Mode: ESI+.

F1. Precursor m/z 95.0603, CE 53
x: 79.0419 | ab: 80.91 | assignment: C5H5N+•
x: 69.0531 | ab: 100.00
x: 68.0497 | ab: 63.96 | assignment: C4H6N+
x: 62.8867 | ab: 13.66
x: 55.0376 | ab: 18.97
x: 54.0342 | ab: 13.42 | assignment: C3H4N+
Call: Ion formula C5H7N2+; adduct and structure open. Observed at 1183 s.
Candidates, with the chance of each: pyridin-1-ium-1-amine, N[n+]1ccccc1 as [M]+ (30%); 4-aminopyridine, N=c1cc[nH]cc1 as [M+H]+ (10%); 3H-pyridin-1-ium-5-amine, NC1=CCC=[N+]=C1 as [M]+ (3%); other (57%)

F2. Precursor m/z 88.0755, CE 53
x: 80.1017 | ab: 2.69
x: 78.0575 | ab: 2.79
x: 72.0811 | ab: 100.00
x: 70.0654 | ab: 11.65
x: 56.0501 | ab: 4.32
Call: C4H10NO+; most likely C4H9NO as [M+H]+. No structure assigned. Observed at 1195 s.

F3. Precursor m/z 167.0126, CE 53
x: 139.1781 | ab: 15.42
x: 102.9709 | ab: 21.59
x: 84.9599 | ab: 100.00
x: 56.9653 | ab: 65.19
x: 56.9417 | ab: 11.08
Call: Reads as inorganic or metal-containing ion. Observed at 1241 s.

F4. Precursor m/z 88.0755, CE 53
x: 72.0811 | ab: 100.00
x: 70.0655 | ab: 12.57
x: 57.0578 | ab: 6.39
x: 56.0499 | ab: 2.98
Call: C4H10NO+; most likely C4H9NO as [M+H]+. No structure assigned. Observed at 1218 s.

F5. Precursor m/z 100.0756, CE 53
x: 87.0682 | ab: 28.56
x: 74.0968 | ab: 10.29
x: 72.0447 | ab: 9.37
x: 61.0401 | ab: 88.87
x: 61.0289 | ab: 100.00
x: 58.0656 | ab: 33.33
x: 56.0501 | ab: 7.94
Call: Ion formula C5H10NO+; adduct and structure open. Much of the strong signal is not assigned to this ion. Observed at 1245 s.

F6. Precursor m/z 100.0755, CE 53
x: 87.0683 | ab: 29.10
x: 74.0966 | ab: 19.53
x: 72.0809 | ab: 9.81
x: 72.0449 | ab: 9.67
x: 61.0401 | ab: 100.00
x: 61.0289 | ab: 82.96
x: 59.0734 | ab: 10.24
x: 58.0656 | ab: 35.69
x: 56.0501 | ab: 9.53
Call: Ion formula C5H10NO+; adduct and structure open. Much of the strong signal is not assigned to this ion. Observed at 1222 s.

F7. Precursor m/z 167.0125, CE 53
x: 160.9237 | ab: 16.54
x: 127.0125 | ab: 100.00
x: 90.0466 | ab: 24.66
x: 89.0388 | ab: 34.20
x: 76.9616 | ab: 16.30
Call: Likely calcium adduct ion: CaC5H7N2O2+. A better scan would help confirm this. Observed at 1199 s.

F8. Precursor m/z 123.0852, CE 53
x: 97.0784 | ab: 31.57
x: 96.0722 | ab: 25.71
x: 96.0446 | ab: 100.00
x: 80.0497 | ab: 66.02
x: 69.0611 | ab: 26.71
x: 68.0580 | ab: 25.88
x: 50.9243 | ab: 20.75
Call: No confident formula. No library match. Observed at 1222 s.

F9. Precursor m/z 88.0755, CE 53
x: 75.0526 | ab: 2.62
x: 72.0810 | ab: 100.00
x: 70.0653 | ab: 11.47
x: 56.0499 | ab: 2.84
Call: C4H10NO+; most likely C4H9NO as [M+H]+. No structure assigned. Observed at 1185 s.

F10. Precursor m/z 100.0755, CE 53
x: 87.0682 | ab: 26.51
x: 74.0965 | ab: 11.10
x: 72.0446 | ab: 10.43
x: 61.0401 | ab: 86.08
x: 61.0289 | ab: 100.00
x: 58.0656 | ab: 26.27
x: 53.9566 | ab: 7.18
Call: Ion formula C5H10NO+; adduct and structure open. A better scan would help confirm this. Much of the strong signal is not assigned to this ion. Observed at 1199 s.

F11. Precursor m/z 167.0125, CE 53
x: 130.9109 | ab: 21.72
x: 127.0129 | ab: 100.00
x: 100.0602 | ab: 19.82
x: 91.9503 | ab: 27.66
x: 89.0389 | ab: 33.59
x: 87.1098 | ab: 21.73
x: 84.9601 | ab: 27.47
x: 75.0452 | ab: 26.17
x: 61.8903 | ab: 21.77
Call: Likely calcium adduct ion: CaC5H7N2O2+. A better scan would help confirm this. Observed at 1221 s.

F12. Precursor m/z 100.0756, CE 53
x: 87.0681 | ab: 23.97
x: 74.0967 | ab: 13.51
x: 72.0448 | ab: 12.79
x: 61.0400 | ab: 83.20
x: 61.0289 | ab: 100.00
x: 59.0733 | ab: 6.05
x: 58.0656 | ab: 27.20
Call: Ion formula C5H10NO+; adduct and structure open. Much of the strong signal is not assigned to this ion. Observed at 1239 s.

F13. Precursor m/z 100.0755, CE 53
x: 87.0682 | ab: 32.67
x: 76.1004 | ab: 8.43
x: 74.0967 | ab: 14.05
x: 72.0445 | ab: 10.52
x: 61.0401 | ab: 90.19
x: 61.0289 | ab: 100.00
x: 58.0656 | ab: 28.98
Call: Ion formula C5H10NO+; adduct and structure open. Much of the strong signal is not assigned to this ion. Observed at 1195 s.

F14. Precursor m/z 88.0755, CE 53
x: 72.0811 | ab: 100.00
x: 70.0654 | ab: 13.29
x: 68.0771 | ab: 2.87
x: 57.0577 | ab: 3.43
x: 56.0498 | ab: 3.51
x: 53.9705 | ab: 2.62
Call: C4H10NO+; most likely C4H9NO as [M+H]+. No structure assigned. Observed at 1208 s.

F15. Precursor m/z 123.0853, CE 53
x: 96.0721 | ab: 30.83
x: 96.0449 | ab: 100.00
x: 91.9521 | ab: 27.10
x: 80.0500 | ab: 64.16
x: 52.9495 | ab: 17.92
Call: No confident formula. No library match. Observed at 1182 s.

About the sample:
Species: Rattus norvegicus
MS platform: Thermo Q Exactive Orbitrap
Preparation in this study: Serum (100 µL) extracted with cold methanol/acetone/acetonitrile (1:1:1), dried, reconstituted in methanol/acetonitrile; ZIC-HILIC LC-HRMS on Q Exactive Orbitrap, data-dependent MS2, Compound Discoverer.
This injection: material: serum; treatment: fluoxetine; health: control (group housed); time: 3 weeks treatment; dose: 15 mg/kg/day
Title: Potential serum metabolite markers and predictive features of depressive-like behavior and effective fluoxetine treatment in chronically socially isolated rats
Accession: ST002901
